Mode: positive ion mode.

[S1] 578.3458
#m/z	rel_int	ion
69.0703	0.172	C5H9+
71.0496	0.286	C4H7O+
81.0702	0.153	C6H9+
87.0443	0.325	C4H7O2+
95.0857	0.193	C7H11+
97.1014	0.070	C7H13+
99.0440	0.216	C5H7O2+
109.1011	0.069	C8H13+
115.0392	0.520	C5H7O3+
184.0730	0.297	C5H15NO4P+
189.0759	0.938	C8H13O5+
292.3001	0.398	C20H38N+
390.2767	1.000	C20H41NO4P+ (C8H12O5 lost)
437.3300	0.629
-> Best ion formula, uncertain: C28H53NO9P+. Confidence 0.81. Retention time: 6.7 min.

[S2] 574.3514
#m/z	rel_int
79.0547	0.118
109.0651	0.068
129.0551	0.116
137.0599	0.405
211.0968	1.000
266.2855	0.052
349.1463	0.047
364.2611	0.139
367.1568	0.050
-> By mass alone: 129.0551 C6H9O3+, 109.0651 C7H9O+, 79.0547 C6H7+. Retention time: 6.7 min.

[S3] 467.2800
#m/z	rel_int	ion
57.0341	0.099	C3H5O+
57.0705	0.351	C4H9+
71.0859	0.235	C5H11+
81.0702	0.129	C6H9+
85.1014	0.145	C6H13+
95.0858	0.160	C7H11+
98.9843	0.098	H4O4P+
109.1009	0.055	C8H13+
137.0001	0.054	C3H6O4P+
155.0106	0.598	C3H8O5P+
184.0735	0.121	C9H12O4+•
313.2739	1.000	C19H37O3+ (C3H7O5P lost)
314.2779	0.097
449.2669	0.119	C22H42O7P+ (H2O lost)
-> Best ion formula, uncertain: C22H44O8P+. Confidence 0.68. Retention time: 6.7 min.

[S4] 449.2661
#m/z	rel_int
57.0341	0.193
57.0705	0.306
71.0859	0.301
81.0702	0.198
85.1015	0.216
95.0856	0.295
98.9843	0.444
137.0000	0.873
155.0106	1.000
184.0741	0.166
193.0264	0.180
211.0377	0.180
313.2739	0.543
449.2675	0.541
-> By mass alone: 95.0856 C7H11+, 85.1015 C6H13+, 81.0702 C6H9+, 71.0859 C5H11+, 57.0705 C4H9+, 57.0341 C3H5O+. Candidate ion formulas, none certain: C22H42O7P+ 0.26. Retention time: 6.7 min.

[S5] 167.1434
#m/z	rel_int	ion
67.0547	0.204	C5H7+ (C6H12O lost)
69.0703	0.465	C5H9+ (C6H10O lost)
81.0701	0.278	C6H9+ (C5H10O lost)
83.0858	0.521	C6H11+ (C5H8O lost)
84.9600	0.918
93.0701	0.382	C7H9+ (C4H10O lost)
107.0858	0.281	C8H11+ (C3H8O lost)
117.9597	0.974
118.9675	0.267
125.9643	0.183
126.9554	0.250
135.9703	0.293
149.1327	0.704	C11H17+ (H2O lost)
167.1434	1.000	C11H19O+ (precursor)
-> The ion is C11H19O+. Confidence 1.00. Retention time: 6.7 min.

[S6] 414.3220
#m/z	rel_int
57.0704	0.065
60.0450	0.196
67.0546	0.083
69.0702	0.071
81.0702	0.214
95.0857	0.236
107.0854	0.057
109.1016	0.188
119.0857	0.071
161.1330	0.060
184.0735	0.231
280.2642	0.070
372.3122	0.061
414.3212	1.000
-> Mass differences fit C2H2O to 372.3122. By mass alone: 161.1330 C12H17+, 119.0857 C9H11+, 109.1016 C8H13+, 107.0854 C8H11+, 95.0857 C7H11+, 81.0702 C6H9+, 69.0702 C5H9+, 67.0546 C5H7+, 60.0450 C2H6NO+, 57.0704 C4H9+. Retention time: 6.7 min.

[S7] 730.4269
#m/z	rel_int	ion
86.0967	0.385	C5H12N+
125.0000	0.040
184.0736	1.000
547.3615	0.229
671.3528	0.092	C32H57NaO11P+ (C3H9N lost)
-> Best ion formula, uncertain: C35H66NNaO11P+. Likely class: Glycerophospholipids. Confidence 0.89. Retention time: 6.7 min.

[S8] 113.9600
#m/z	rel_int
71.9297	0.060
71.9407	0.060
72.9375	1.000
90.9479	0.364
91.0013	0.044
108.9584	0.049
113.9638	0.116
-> Reads as inorganic or metal-containing ion. Confidence 0.80. Retention time: 6.8 min.

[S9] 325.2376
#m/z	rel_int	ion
55.0184	0.278	C3H3O+
71.0859	0.156	C5H11+
83.0858	0.158	C6H11+
95.0857	0.299	C7H11+
99.0806	0.164	C6H11O+
109.1014	0.166	C8H13+
111.0806	1.000	C7H11O+
119.0857	0.123	C9H11+
121.1014	0.143	C9H13+
137.0963	0.342	C9H13O+ (C10H20O3 lost)
151.1120	0.326	C10H15O+ (C9H18O3 lost)
275.2009	0.165	C18H27O2+ (CH6O2 lost)
307.2269	0.293	C19H31O3+ (H2O lost)
325.2383	0.153	C19H33O4+ (precursor)
-> Tentatively the lipid FA 18:3;O2 methyl ester (C19H32O4, [M+H]+). Confidence 0.52. Retention time: 6.8 min.

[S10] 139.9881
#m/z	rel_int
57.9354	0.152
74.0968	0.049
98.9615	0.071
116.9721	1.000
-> Reads as inorganic or metal-containing ion. A better scan would help confirm this. Confidence 0.78. Retention time: 6.8 min.

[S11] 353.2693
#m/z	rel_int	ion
67.0547	0.664	C5H7+
81.0702	0.981	C6H9+
93.0700	0.569	C7H9+
95.0857	0.913	C7H11+
107.0857	0.586	C8H11+
109.1015	0.618	C8H13+
121.1012	0.455	C9H13+
131.0860	0.366	C10H11+
149.1330	0.368	C11H17+
163.1486	0.315	C12H19+ (C9H18O4 lost)
173.1326	0.327	C13H17+ (C8H20O4 lost)
243.2116	0.416	C18H27+ (C3H10O4 lost)
261.2213	1.000	C18H29O+ (C3H8O3 lost)
353.2687	0.369	C21H37O4+ (precursor)
-> Tentatively the lipid MG 18:3 (C21H36O4, [M+H]+). Confidence 0.57. Retention time: 6.8 min.

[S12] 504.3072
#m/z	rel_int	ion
83.0861	0.062	C6H11+
86.0967	0.285	C5H12N+
93.0702	0.079	C7H9+
109.1016	0.060	C8H13+
120.9664	0.129
154.0467	0.062	C5H9NNaO3+
180.9797	0.057
182.2237	0.057
184.0729	0.063
341.3055	0.231	C21H41O3+ (C2H7NNaO4P lost)
373.4038	0.060
443.2543	0.106	C21H41NaO6P+ (C2H7NO lost)
461.2640	1.000	C21H43NaO7P+ (C2H5N lost)
504.3004	0.062
-> Tentatively the lipid LPE 18:0 (C23H48NO7P, [M+Na]+). A better scan would help confirm this. Confidence 0.55. Retention time: 6.8 min.

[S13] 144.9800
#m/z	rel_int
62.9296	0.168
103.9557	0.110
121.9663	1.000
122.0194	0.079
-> Reads as inorganic or metal-containing ion. Confidence 0.80. Retention time: 6.8 min.

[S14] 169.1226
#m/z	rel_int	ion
55.0548	0.114	C4H7+ (C6H10O2 lost)
57.0705	0.121	C4H9+ (C6H8O2 lost)
67.0547	0.128	C5H7+ (C5H10O2 lost)
68.9976	0.137	C3HO2+ (C7H16 lost)
70.9584	0.065
71.0132	0.644	C3H3O2+ (C7H14 lost)
81.0702	0.182	C6H9+ (C4H8O2 lost)
88.9686	0.139
99.0442	0.158	C5H7O2+ (C5H10 lost)
113.0599	0.300	C6H9O2+ (C4H8 lost)
127.0758	0.089	C7H11O2+ (C3H6 lost)
128.9509	0.962
146.9616	0.651
169.1226	1.000	C10H17O2+ (precursor)
-> Ion C10H17O2+, likely [M+H]+ of C10H16O2; structure open. Confidence 0.94. Retention time: 6.8 min.
Chance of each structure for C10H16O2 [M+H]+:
  dec-1-ene-1,3-dione, CCCCCCCC(=O)C=C=O 0.16
  4-heptyloxet-2-one, CCCCCCCC1=CC(=O)O1 0.04
  3-octylideneoxiran-2-one, CCCCCCCC=C1OC1=O 0.03
  not listed 0.77

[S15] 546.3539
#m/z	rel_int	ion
86.0967	0.160	C5H12N+
104.1072	1.000	C5H14NO+
146.9820	0.162	C2H5NaO4P+
341.3056	0.064	C21H41O3+
487.2803	0.338	C23H45NaO7P+ (C3H9N lost)
488.2832	0.042
546.3535	0.084	C26H54NNaO7P+ (precursor)
-> Ion C26H54NNaO7P+, likely [M+Na]+ of C26H54NO7P; structure open. Confidence 0.99. Retention time: 6.9 min.

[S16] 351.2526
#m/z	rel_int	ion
67.0547	0.042	C5H7+
69.0703	0.042	C5H9+
71.0859	0.039	C5H11+
81.0701	0.079	C6H9+
91.0546	0.023	C7H7+
93.0699	0.082	C7H9+
95.0856	0.024	C7H11+
109.1011	0.022	C8H13+
151.1124	0.025	C10H15O+
161.1338	0.032
201.0435	0.030
259.0634	0.022
349.1463	0.028
351.2514	1.000	C21H35O4+ (precursor)
-> The ion is C21H35O4+. A better scan would help confirm this. Confidence 0.90. Retention time: 6.9 min.

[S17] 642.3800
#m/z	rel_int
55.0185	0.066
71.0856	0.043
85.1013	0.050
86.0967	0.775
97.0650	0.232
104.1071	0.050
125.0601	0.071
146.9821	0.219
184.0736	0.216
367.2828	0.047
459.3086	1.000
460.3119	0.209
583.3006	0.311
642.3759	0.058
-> By mass alone: 125.0601 C7H9O2+, 104.1071 C5H14NO+, 97.0650 C6H9O+, 86.0967 C5H12N+, 85.1013 C6H13+, 55.0185 C3H3O+. Retention time: 6.9 min.

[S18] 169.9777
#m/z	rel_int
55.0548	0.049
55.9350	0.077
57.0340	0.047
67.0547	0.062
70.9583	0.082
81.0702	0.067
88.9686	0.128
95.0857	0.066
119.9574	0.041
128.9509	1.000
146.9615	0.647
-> Reads as inorganic or metal-containing ion. Confidence 0.80. Retention time: 6.9 min.

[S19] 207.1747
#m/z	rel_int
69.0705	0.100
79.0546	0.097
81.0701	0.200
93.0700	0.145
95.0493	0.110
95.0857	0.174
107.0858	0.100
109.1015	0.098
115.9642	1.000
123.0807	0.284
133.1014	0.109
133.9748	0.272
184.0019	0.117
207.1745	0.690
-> The ion is C14H23O+. Retention time: 6.9 min.

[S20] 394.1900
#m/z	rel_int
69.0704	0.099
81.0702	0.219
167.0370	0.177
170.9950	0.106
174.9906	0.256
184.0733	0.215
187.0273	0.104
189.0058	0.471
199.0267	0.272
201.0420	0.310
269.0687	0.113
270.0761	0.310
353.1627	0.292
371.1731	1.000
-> By mass alone: 81.0702 C6H9+, 69.0704 C5H9+. Retention time: 6.9 min.

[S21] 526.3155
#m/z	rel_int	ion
57.0705	0.160	C4H9+
60.0450	0.108	C2H6NO+
71.0859	0.148	C5H11+
86.0967	0.151	C5H12N+
88.0395	0.595	C3H6NO2+
95.0856	0.108	C7H11+
104.1071	0.618	C5H14NO+
105.1105	0.137
106.0500	0.345	C3H8NO3+
155.0106	0.352	C3H8O5P+
184.0736	0.685	C5H15NO4P+
185.0774	0.151
341.3056	1.000	C21H41O3+ (C3H8NO6P lost)
342.3087	0.136
-> Tentatively the lipid LPS 18:0 (C24H48NO9P, [M+H]+). Confidence 0.92. Retention time: 6.9 min.

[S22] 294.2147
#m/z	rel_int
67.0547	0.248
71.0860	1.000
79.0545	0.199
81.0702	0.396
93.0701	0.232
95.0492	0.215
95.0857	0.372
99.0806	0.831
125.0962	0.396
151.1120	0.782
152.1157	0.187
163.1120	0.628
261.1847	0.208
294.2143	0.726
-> Ion C18H29O3+, likely [M+H]+ of C18H28O3; structure open. What was isolated is the M+1 isotope of that ion. Confidence 0.74. Retention time: 6.9 min.

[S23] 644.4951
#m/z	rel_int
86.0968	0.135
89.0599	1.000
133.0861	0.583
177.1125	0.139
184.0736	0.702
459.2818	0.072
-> By mass alone: 133.0861 C6H13O3+, 89.0599 C4H9O2+, 86.0968 C5H12N+. Possible markers: 133.0861 (polyethylene glycol unit), 89.0599 (polyethylene glycol unit). Retention time: 6.9 min.

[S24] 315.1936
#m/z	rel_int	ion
117.0702	0.160	C9H9+ (C9H19NaO3 lost)
129.0702	0.090	C10H9+ (C8H19NaO3 lost)
131.0858	0.142	C10H11+ (C8H17NaO3 lost)
143.0858	0.082	C11H11+ (C7H17NaO3 lost)
145.1016	0.090	C11H13+ (C7H15NaO3 lost)
157.1015	0.096	C12H13+ (C6H15NaO3 lost)
171.1173	0.088	C13H15+ (C5H13NaO3 lost)
181.1011	0.085
185.1324	0.082	C14H17+ (C4H11NaO3 lost)
199.1120	0.089
241.1961	0.145	C18H25+ (H3NaO3 lost)
265.1955	0.100
283.2055	0.146
315.1936	1.000	C18H28NaO3+ (precursor)
-> Best ion formula, uncertain: C18H28NaO3+. This ion alone may not settle the call. Confidence 0.83. Retention time: 6.9 min.

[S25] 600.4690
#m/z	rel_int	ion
87.0444	0.044	C4H7O2+
89.0600	1.000	C4H9O2+
133.0862	0.537	C6H13O3+
177.1125	0.174	C8H17O4+
415.2548	0.133	C18H39O10+ (C12H27N lost)
-> [M+NH4]+ of C30H62O10; probably Polidocanol, CCCCCCCCCCCCOCCOCCOCCOCCOCCOCCOCCOCCOCCO or a near isomer. Confidence 0.87. Retention time: 7.0 min.
Chance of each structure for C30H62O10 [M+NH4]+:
  Polidocanol, CCCCCCCCCCCCOCCOCCOCCOCCOCCOCCOCCOCCOCCO 0.87
  not listed 0.13

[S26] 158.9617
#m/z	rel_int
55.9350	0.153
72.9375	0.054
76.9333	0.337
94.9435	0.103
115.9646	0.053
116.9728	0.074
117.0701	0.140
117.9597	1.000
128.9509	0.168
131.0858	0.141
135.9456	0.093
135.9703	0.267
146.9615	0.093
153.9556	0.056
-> Reads as inorganic or metal-containing ion. Confidence 0.80. Retention time: 7.0 min.

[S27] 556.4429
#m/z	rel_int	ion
89.0599	1.000	C4H9O2+
133.0861	0.638	C6H13O3+
177.1124	0.216	C8H17O4+
327.2006	0.042	C14H31O8+
371.2284	0.181	C16H35O9+ (C12H27N lost)
-> [M+NH4]+ of C28H58O9; probably Octaethylene glycol monododecyl ether, CCCCCCCCCCCCOCCOCCOCCOCCOCCOCCOCCOCCO or a near isomer. Confidence 0.74. Retention time: 7.0 min.
Chance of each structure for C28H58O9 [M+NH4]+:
  Octaethylene glycol monododecyl ether, CCCCCCCCCCCCOCCOCCOCCOCCOCCOCCOCCOCCO 0.74
  not listed 0.26

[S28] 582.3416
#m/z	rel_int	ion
57.0705	0.203	C4H9+
71.0860	0.070	C5H11+
81.0701	0.063	C6H9+
85.1012	0.060	C6H13+
95.0857	0.129	C7H11+
101.0235	0.212	C4H5O3+
123.1170	0.049	C9H15+
142.0268	0.396	C2H9NO4P+
155.0101	0.059	C3H8O5P+
175.0604	0.171	C7H11O5+
184.0738	0.162	C5H15NO4P+
285.9626	0.251
341.3045	0.292	C21H41O3+
441.3220	1.000	C25H45O6+ (C2H8NO4P lost)
-> The ion is C27H53NO10P+. A better scan would help confirm this. Confidence 0.95. Retention time: 7.0 min.

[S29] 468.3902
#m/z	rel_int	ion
89.0599	1.000
133.0860	0.626
177.1124	0.198
283.1750	0.490	C12H27O7+ (C12H27N lost)
-> Ion C24H54NO7+, likely [M+NH4]+ of C24H50O7; structure open. Confidence 0.84. Retention time: 7.0 min.
Chance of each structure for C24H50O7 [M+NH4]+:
  Hexaethylene glycol monododecyl ether, CCCCCCCCCCCCOCCOCCOCCOCCOCCOCCO 0.38
  CCCCCCCCCCC(C)OCCOCCOCCOCCOCCOCCO (in silico) 0.05
  not listed 0.57

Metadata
Organism or sample type: Mus musculus
Instrument: Q Exactive
Preparation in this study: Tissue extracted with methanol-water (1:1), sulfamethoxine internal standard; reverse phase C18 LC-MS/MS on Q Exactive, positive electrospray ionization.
Extract: methanol-water (1:1)
Method: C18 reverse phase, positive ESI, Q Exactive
Sex: female
Material: kidney
Title: ABX 3D Mouse Plates 17-21
Tags: Antibiotics, mouse models
Accession: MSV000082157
